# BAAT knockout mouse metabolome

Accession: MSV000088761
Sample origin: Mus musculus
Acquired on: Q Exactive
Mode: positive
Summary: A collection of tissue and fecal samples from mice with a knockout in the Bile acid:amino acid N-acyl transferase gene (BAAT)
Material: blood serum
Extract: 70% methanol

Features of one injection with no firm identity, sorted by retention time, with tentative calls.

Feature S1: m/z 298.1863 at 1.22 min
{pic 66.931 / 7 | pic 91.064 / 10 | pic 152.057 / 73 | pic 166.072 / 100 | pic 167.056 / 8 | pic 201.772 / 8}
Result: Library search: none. No formula scored well. Low-mass fragments fit 167.056 C6H7N4O2+, 166.072 C6H8N5O+.

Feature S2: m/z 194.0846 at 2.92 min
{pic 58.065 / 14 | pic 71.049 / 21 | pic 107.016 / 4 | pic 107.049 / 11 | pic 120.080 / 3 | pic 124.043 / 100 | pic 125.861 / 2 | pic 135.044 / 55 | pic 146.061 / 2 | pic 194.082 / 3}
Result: Ion formula probably C7H16NO3S+. This ion alone may not settle the call. Estimated probability 0.57.
Assigned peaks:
  194.082 = precursor
  124.043 = C3H10NO2S+ (loss of C4H6O)
  107.049 = C7H7O+ (loss of H9NO2S)
  71.049 = C4H7O+
  58.065 = C3H8N+

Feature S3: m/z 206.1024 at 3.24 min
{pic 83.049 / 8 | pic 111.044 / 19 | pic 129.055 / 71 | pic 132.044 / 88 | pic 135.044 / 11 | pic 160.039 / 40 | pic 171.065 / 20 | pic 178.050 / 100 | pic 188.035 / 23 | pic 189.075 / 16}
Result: C8H16NO5+; most likely C8H12O5 as [M+NH4]+. No structure assigned.

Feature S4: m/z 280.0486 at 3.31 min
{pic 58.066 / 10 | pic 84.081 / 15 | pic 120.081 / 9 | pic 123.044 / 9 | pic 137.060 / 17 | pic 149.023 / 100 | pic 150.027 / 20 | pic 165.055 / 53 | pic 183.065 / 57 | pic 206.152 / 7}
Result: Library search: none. Candidate ion formulas, none certain: C9H14NO7S+ 0.40. Low-mass fragments fit 137.060 C8H9O2+, 123.044 C7H7O2+, 120.081 C8H10N+, 84.081 C5H10N+, 58.066 C3H8N+.

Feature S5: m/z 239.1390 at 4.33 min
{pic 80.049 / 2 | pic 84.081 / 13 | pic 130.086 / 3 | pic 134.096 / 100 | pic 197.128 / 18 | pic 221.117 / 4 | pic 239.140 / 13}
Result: C12H19N2O3+; most likely C12H18N2O3 as [M+H]+. No structure assigned. Estimated probability 0.77.
Assigned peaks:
  239.140 = precursor
  197.128 = C10H17N2O2+ (loss of C2H2O)
  134.096 = C9H12N+
  84.081 = C5H10N+

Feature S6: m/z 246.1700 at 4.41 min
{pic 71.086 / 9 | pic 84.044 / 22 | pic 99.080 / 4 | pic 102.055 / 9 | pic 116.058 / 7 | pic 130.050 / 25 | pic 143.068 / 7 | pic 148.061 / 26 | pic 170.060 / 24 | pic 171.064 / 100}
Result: Ion formula C12H24NO4+; adduct and structure open. Much of the strong signal is not assigned to this ion.

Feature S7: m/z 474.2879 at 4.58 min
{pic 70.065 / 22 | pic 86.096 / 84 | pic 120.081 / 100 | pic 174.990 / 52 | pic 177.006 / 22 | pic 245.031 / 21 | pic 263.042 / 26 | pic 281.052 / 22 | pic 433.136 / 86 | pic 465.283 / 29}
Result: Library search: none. No formula scored well. Low-mass fragments fit 120.081 C8H10N+, 86.096 C5H12N+, 70.065 C4H8N+.

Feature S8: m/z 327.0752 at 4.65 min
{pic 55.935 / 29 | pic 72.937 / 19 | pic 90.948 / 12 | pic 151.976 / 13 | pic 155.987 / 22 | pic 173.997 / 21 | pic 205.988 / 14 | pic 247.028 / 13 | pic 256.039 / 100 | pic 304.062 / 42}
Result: Likely iron adduct ion: FeC13H21NO5+. Estimated probability 0.73.

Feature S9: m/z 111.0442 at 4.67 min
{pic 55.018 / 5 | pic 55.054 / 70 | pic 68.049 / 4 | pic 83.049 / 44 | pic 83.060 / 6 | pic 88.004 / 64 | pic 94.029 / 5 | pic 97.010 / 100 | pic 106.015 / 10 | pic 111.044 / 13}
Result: Ion formula C6H7O2+; adduct and structure open. May be an in-source fragment. Much of the strong signal is not assigned to this ion.

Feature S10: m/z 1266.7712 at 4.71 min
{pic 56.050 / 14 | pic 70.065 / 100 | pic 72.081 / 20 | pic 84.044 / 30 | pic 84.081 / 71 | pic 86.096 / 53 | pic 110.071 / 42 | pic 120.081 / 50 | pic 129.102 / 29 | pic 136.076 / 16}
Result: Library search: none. No formula scored well. Low-mass fragments fit 136.076 C8H10NO+, 129.102 C6H13N2O+, 120.081 C8H10N+, 110.071 C5H8N3+, 86.096 C5H12N+, 84.081 C5H10N+, 84.044 C4H6NO+, 72.081 C4H10N+, 70.065 C4H8N+, 56.050 C3H6N+.

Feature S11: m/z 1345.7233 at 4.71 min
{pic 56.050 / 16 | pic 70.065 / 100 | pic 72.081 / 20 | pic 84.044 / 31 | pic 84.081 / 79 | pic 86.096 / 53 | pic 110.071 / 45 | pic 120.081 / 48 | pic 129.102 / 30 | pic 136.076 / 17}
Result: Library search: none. No formula scored well. Low-mass fragments fit 136.076 C8H10NO+, 129.102 C6H13N2O+, 120.081 C8H10N+, 110.071 C5H8N3+, 86.096 C5H12N+, 84.081 C5H10N+, 84.044 C4H6NO+, 72.081 C4H10N+, 70.065 C4H8N+, 56.050 C3H6N+.

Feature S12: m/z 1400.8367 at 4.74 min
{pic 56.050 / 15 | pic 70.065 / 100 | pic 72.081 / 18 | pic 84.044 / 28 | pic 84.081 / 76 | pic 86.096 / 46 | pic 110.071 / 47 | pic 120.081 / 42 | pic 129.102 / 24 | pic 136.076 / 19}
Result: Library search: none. No formula scored well. Low-mass fragments fit 136.076 C8H10NO+, 129.102 C6H13N2O+, 120.081 C8H10N+, 110.071 C5H8N3+, 86.096 C5H12N+, 84.081 C5H10N+, 84.044 C4H6NO+, 72.081 C4H10N+, 70.065 C4H8N+, 56.050 C3H6N+.

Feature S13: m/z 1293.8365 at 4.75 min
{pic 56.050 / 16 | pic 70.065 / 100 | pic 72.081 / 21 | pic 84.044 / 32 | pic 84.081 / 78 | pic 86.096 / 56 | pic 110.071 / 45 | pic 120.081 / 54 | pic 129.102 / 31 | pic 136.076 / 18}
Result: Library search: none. No formula scored well. Low-mass fragments fit 136.076 C8H10NO+, 129.102 C6H13N2O+, 120.081 C8H10N+, 110.071 C5H8N3+, 86.096 C5H12N+, 84.081 C5H10N+, 84.044 C4H6NO+, 72.081 C4H10N+, 70.065 C4H8N+, 56.050 C3H6N+.

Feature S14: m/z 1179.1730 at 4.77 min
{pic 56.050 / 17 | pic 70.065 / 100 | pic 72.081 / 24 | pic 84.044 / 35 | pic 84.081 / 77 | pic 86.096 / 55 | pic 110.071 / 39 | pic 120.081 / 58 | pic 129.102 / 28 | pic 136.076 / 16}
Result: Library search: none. No formula scored well. Low-mass fragments fit 136.076 C8H10NO+, 129.102 C6H13N2O+, 120.081 C8H10N+, 110.071 C5H8N3+, 86.096 C5H12N+, 84.081 C5H10N+, 84.044 C4H6NO+, 72.081 C4H10N+, 70.065 C4H8N+, 56.050 C3H6N+.

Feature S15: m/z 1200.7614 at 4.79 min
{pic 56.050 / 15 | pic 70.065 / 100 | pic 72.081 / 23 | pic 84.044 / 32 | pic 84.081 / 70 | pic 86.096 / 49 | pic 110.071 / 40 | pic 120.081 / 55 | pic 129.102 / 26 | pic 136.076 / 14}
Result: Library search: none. No formula scored well. Low-mass fragments fit 136.076 C8H10NO+, 129.102 C6H13N2O+, 120.081 C8H10N+, 110.071 C5H8N3+, 86.096 C5H12N+, 84.081 C5H10N+, 84.044 C4H6NO+, 72.081 C4H10N+, 70.065 C4H8N+, 56.050 C3H6N+.

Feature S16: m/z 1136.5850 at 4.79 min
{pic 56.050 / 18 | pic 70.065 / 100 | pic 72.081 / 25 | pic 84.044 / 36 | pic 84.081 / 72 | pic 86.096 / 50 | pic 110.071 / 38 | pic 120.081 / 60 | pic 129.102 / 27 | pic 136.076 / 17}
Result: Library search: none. No formula scored well. Low-mass fragments fit 136.076 C8H10NO+, 129.102 C6H13N2O+, 120.081 C8H10N+, 110.071 C5H8N3+, 86.096 C5H12N+, 84.081 C5H10N+, 84.044 C4H6NO+, 72.081 C4H10N+, 70.065 C4H8N+, 56.050 C3H6N+.

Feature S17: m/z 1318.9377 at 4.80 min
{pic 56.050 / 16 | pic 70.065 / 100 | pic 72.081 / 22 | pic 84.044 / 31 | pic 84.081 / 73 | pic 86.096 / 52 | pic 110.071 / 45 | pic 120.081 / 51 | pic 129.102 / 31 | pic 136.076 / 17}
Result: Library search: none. No formula scored well. Low-mass fragments fit 136.076 C8H10NO+, 129.102 C6H13N2O+, 120.081 C8H10N+, 110.071 C5H8N3+, 86.096 C5H12N+, 84.081 C5H10N+, 84.044 C4H6NO+, 72.081 C4H10N+, 70.065 C4H8N+, 56.050 C3H6N+.

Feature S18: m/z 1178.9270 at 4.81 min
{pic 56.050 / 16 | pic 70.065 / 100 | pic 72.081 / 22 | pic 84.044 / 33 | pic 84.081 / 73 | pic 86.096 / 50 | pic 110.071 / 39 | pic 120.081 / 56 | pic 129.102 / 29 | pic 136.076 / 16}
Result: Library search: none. No formula scored well. Low-mass fragments fit 136.076 C8H10NO+, 129.102 C6H13N2O+, 120.081 C8H10N+, 110.071 C5H8N3+, 86.096 C5H12N+, 84.081 C5H10N+, 84.044 C4H6NO+, 72.081 C4H10N+, 70.065 C4H8N+, 56.050 C3H6N+.

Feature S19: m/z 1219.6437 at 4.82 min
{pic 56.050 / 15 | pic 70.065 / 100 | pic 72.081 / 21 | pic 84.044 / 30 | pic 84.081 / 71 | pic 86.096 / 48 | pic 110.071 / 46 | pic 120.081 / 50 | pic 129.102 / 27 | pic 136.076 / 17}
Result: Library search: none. No formula scored well. Low-mass fragments fit 136.076 C8H10NO+, 129.102 C6H13N2O+, 120.081 C8H10N+, 110.071 C5H8N3+, 86.096 C5H12N+, 84.081 C5H10N+, 84.044 C4H6NO+, 72.081 C4H10N+, 70.065 C4H8N+, 56.050 C3H6N+.

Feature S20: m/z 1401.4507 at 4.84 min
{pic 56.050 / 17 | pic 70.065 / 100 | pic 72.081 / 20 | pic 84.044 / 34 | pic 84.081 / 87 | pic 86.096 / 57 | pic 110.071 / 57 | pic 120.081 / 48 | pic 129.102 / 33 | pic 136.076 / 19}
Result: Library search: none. No formula scored well. Low-mass fragments fit 136.076 C8H10NO+, 129.102 C6H13N2O+, 120.081 C8H10N+, 110.071 C5H8N3+, 86.096 C5H12N+, 84.081 C5H10N+, 84.044 C4H6NO+, 72.081 C4H10N+, 70.065 C4H8N+, 56.050 C3H6N+.

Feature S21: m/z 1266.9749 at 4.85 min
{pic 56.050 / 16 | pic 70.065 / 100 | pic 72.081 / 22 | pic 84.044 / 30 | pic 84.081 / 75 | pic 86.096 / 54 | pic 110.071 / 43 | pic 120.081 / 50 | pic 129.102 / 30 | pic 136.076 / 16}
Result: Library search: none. No formula scored well. Low-mass fragments fit 136.076 C8H10NO+, 129.102 C6H13N2O+, 120.081 C8H10N+, 110.071 C5H8N3+, 86.096 C5H12N+, 84.081 C5H10N+, 84.044 C4H6NO+, 72.081 C4H10N+, 70.065 C4H8N+, 56.050 C3H6N+.

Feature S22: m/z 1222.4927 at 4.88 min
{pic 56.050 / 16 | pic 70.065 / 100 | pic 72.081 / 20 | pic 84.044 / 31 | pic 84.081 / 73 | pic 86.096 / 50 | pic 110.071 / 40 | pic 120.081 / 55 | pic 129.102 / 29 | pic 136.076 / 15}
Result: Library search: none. No formula scored well. Low-mass fragments fit 136.076 C8H10NO+, 129.102 C6H13N2O+, 120.081 C8H10N+, 110.071 C5H8N3+, 86.096 C5H12N+, 84.081 C5H10N+, 84.044 C4H6NO+, 72.081 C4H10N+, 70.065 C4H8N+, 56.050 C3H6N+.

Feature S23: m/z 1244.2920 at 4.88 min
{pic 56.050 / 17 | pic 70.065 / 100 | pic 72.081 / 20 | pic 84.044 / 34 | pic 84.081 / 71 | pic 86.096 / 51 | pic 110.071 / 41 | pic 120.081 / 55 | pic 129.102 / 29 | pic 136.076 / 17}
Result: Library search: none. No formula scored well. Low-mass fragments fit 136.076 C8H10NO+, 129.102 C6H13N2O+, 120.081 C8H10N+, 110.071 C5H8N3+, 86.096 C5H12N+, 84.081 C5H10N+, 84.044 C4H6NO+, 72.081 C4H10N+, 70.065 C4H8N+, 56.050 C3H6N+.

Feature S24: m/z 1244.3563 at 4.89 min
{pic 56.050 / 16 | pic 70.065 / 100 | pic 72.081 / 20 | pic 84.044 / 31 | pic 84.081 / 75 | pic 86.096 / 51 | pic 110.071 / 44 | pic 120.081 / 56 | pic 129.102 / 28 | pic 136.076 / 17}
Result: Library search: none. No formula scored well. Low-mass fragments fit 136.076 C8H10NO+, 129.102 C6H13N2O+, 120.081 C8H10N+, 110.071 C5H8N3+, 86.096 C5H12N+, 84.081 C5H10N+, 84.044 C4H6NO+, 72.081 C4H10N+, 70.065 C4H8N+, 56.050 C3H6N+.

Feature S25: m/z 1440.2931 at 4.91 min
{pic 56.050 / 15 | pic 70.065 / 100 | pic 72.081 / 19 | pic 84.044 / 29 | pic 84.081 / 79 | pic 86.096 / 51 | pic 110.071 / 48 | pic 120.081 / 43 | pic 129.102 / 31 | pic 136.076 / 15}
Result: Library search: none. No formula scored well. Low-mass fragments fit 136.076 C8H10NO+, 129.102 C6H13N2O+, 120.081 C8H10N+, 110.071 C5H8N3+, 86.096 C5H12N+, 84.081 C5H10N+, 84.044 C4H6NO+, 72.081 C4H10N+, 70.065 C4H8N+, 56.050 C3H6N+.

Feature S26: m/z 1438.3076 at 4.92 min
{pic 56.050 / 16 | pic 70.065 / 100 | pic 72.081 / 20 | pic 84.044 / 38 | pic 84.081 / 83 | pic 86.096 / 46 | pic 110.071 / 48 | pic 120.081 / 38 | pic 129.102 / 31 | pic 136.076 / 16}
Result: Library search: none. No formula scored well. Low-mass fragments fit 129.102 C6H13N2O+, 120.081 C8H10N+, 110.071 C5H8N3+, 86.096 C5H12N+, 84.081 C5H10N+, 84.044 C4H6NO+, 72.081 C4H10N+, 70.065 C4H8N+, 56.050 C3H6N+.

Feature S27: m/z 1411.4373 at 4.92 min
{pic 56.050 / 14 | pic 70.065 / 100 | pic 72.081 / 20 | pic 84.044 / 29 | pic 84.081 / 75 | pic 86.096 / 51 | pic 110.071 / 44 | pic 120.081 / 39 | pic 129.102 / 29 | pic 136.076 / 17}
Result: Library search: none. No formula scored well. Low-mass fragments fit 136.076 C8H10NO+, 129.102 C6H13N2O+, 120.081 C8H10N+, 110.071 C5H8N3+, 86.096 C5H12N+, 84.081 C5H10N+, 84.044 C4H6NO+, 72.081 C4H10N+, 70.065 C4H8N+, 56.050 C3H6N+.

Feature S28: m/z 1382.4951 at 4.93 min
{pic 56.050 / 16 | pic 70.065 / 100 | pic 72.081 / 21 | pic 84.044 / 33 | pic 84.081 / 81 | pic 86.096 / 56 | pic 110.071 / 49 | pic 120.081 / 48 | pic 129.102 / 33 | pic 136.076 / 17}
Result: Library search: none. No formula scored well. Low-mass fragments fit 136.076 C8H10NO+, 129.102 C6H13N2O+, 120.081 C8H10N+, 110.071 C5H8N3+, 86.096 C5H12N+, 84.081 C5H10N+, 84.044 C4H6NO+, 72.081 C4H10N+, 70.065 C4H8N+, 56.050 C3H6N+.

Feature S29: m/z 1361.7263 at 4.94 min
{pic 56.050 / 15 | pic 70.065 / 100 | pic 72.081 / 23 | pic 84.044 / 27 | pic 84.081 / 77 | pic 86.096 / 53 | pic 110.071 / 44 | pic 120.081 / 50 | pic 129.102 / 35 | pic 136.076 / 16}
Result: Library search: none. No formula scored well. Low-mass fragments fit 136.076 C8H10NO+, 129.102 C6H13N2O+, 120.081 C8H10N+, 110.071 C5H8N3+, 86.096 C5H12N+, 84.081 C5H10N+, 84.044 C4H6NO+, 72.081 C4H10N+, 70.065 C4H8N+, 56.050 C3H6N+.

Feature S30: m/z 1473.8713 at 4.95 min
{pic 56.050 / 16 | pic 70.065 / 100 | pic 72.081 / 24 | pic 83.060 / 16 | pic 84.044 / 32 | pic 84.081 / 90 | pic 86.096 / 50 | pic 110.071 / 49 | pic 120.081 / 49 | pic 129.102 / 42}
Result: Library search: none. No formula scored well. Low-mass fragments fit 129.102 C6H13N2O+, 120.081 C8H10N+, 110.071 C5H8N3+, 86.096 C5H12N+, 84.081 C5H10N+, 84.044 C4H6NO+, 83.060 C4H7N2+, 72.081 C4H10N+, 70.065 C4H8N+, 56.050 C3H6N+.
